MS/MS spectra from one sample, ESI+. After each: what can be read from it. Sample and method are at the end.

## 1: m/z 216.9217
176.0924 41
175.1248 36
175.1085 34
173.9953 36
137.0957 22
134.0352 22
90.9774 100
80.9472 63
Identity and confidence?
Reads as salt cluster ion (C2H2O4ClNa4+). This scan alone may not settle the call. Observed at 554 s.

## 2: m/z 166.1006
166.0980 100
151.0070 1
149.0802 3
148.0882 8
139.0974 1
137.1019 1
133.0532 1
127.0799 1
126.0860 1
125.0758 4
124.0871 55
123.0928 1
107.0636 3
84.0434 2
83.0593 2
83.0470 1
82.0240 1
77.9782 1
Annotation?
C8H12N3O+; most likely C8H11N3O as [M+H]+. No structure assigned. Observed at 553 s.
Structure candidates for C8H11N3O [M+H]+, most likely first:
  CC(=O)Nc1ccc(C)c(N)n1 (in silico) 0.08
  N-(2,4-diaminophenyl)acetamide, CC(=O)Nc1ccc(N)cc1N 0.08
  CC(=O)Nc1nc(N)ccc1C (in silico) 0.04
  CC(=O)Nc1cc(C)cc(N)n1 (in silico) 0.04
  none of these 0.76
Annotated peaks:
  124.0871: C6H10N3+ (loss of C2H2O)
  148.0882: C8H10N3+ (loss of H2O)
  166.0980: C8H12N3O+ (precursor)

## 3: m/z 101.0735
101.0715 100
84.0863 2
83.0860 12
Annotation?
Ion formula probably C4H9N2O+. Observed at 544 s.

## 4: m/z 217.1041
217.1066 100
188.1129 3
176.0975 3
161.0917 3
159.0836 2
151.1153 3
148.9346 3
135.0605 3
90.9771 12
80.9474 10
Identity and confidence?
Reads as inorganic or metal-containing ion. This scan alone may not settle the call. Observed at 548 s.

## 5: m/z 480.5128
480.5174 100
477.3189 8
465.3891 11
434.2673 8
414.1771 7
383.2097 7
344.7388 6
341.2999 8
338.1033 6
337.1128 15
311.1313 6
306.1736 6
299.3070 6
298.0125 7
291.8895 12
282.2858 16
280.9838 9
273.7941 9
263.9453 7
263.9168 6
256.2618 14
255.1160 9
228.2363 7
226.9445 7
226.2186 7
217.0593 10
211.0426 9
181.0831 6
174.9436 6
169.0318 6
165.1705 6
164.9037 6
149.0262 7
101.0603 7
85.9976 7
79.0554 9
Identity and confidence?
Ion formula probably C32H66NO+. This scan alone may not settle the call. Observed at 542 s.

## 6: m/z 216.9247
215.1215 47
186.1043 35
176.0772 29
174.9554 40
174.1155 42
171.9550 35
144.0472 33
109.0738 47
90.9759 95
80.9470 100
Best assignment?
Reads as salt cluster ion (C2H2O4ClNa4+). This scan alone may not settle the call. Observed at 553 s.

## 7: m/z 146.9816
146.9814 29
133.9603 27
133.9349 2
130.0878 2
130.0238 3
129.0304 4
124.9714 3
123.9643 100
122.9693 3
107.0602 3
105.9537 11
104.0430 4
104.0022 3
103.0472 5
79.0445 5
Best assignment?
Reads as inorganic or metal-containing ion. Observed at 552 s.

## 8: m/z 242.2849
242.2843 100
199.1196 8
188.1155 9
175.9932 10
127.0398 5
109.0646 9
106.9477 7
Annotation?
Ion formula probably C16H36N+. Observed at 550 s.

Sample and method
MS platform: impact
Study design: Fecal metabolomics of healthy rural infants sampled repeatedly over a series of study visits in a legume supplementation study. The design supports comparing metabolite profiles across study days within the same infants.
Run type: blank
Method: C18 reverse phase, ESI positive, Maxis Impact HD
Project: Malawi Legume Study
